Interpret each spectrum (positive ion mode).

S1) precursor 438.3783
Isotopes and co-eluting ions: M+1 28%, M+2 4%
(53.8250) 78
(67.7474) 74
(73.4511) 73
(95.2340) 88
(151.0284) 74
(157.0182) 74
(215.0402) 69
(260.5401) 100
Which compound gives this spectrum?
Tentative composition C23H52NO6+. A better scan would help confirm this. Some main peaks are unassigned, so the spectrum may be mixed. It comes off at 10 s. Collision energy 50.

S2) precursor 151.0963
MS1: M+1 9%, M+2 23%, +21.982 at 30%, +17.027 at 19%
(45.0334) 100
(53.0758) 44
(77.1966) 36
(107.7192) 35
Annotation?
Composition C6H15O4+; not identified further. A better scan would help confirm this. Some main peaks are unassigned, so the spectrum may be mixed. It comes off at 10 s. Collision energy 50.

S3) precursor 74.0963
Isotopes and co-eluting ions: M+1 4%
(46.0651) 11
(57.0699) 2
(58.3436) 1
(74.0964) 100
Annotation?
Precursor loses NH3 to 57.0699, C2H4 to 46.0651. Composition C4H12N+; not identified further. Likely class: Organonitrogen compounds. May be an in-source fragment. It comes off at 10 s. Collision energy 50.

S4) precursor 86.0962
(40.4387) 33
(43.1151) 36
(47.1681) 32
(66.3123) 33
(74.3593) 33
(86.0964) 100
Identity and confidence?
Composition C5H12N+; not identified further. A better scan would help confirm this. Some main peaks are unassigned, so the spectrum may be mixed. It comes off at 10 s. Collision energy 50.

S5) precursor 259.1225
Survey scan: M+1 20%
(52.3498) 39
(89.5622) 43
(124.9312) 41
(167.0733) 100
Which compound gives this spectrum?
Tentative composition C18H15N2+. Some main peaks are unassigned, so the spectrum may be mixed. It comes off at 9 s. Collision energy 50.

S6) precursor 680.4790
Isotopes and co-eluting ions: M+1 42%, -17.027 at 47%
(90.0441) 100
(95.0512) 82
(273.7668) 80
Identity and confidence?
Tentative composition C42H67NO4P+. Another ion of the same compound would help confirm this. It comes off at 9 s. Collision energy 50.

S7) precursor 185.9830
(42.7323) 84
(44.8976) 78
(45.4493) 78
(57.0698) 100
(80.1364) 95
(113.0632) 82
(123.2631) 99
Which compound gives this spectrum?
Reads as inorganic or metal-containing ion. A better scan would help confirm this. The spectrum may be mixed. It comes off at 9 s. Collision energy 50.

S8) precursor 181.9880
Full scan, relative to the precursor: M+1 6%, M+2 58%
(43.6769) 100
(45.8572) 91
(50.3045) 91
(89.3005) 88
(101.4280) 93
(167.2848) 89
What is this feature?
Reads as inorganic or metal-containing ion. A better scan would help confirm this. It comes off at 9 s. Collision energy 50.

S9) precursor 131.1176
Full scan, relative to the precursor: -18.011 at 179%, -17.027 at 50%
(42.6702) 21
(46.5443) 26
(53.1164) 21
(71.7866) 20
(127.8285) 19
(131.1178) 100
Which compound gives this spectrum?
Composition C6H15N2O+; not identified further. A better scan would help confirm this. It comes off at 9 s. Collision energy 50.

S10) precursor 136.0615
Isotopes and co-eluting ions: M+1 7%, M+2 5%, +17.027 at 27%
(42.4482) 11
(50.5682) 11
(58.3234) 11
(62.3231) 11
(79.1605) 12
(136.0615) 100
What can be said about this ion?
Composition C5H6N5+; not identified further. A better scan would help confirm this. It comes off at 9 s. Collision energy 50.

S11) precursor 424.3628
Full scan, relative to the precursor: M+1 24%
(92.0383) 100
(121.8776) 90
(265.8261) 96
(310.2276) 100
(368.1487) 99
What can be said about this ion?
Tentative composition C22H50NO6+. A better scan would help confirm this. Some main peaks are unassigned, so the spectrum may be mixed. It comes off at 10 s. Collision energy 50.

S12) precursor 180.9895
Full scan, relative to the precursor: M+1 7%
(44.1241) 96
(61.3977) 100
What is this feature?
Reads as inorganic or metal-containing ion. A better scan would help confirm this. It comes off at 9 s. Collision energy 50.

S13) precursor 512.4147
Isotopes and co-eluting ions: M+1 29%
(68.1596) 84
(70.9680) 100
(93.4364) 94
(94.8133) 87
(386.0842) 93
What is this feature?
Tentative composition C26H58NO8+. A better scan would help confirm this. Some main peaks are unassigned, so the spectrum may be mixed. It comes off at 10 s. Collision energy 50.

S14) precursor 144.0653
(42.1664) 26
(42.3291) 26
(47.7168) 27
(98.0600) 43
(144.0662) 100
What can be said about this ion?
Precursor loses CH2O2 to 98.0600. Composition C6H10NO3+; not identified further. A better scan would help confirm this. The spectrum may be mixed. It comes off at 10 s. Collision energy 50.

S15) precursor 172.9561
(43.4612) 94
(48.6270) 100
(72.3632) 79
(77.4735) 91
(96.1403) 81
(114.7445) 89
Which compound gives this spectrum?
Reads as inorganic or metal-containing ion. A better scan would help confirm this. The spectrum may be mixed. It comes off at 10 s. Collision energy 50.

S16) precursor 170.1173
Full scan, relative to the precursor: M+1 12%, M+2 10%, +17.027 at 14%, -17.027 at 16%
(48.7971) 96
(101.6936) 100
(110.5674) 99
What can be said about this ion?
Composition C9H16NO2+; not identified further. A better scan would help confirm this. Some main peaks are unassigned, so the spectrum may be mixed. It comes off at 10 s. Collision energy 50.

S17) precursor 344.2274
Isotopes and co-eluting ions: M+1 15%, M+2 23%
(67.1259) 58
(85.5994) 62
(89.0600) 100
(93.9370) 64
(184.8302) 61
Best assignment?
Tentatively heptaethylene glycol, OCCOCCOCCOCCOCCOCCOCCO (C14H30O8, [M+NH4]+). Some main peaks are unassigned, so the spectrum may be mixed. It comes off at 10 s. Collision energy 50.

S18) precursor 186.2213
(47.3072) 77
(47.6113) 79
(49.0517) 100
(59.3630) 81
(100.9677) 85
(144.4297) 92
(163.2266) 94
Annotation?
Composition C12H28N+; not identified further. A better scan would help confirm this. Some main peaks are unassigned, so the spectrum may be mixed. The spectrum may be mixed. It comes off at 10 s. Collision energy 50.

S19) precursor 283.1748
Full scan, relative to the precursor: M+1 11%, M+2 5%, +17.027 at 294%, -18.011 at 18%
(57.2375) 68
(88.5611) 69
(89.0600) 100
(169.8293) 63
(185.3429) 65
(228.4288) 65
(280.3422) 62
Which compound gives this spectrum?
Tentative composition C12H27O7+. Some main peaks are unassigned, so the spectrum may be mixed. It comes off at 9 s. Collision energy 50.

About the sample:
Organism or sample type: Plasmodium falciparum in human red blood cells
MS platform: Thermo Orbitrap Exploris 240
Run details: health: infected; time: 8 h; material: red blood cells; dose: 41 µM; strain: PfD7-GFP; chromatography: HILIC; Atlantis Premier BEH Z-HILIC (100 x 2.1mm, 1.7um)
Dataset: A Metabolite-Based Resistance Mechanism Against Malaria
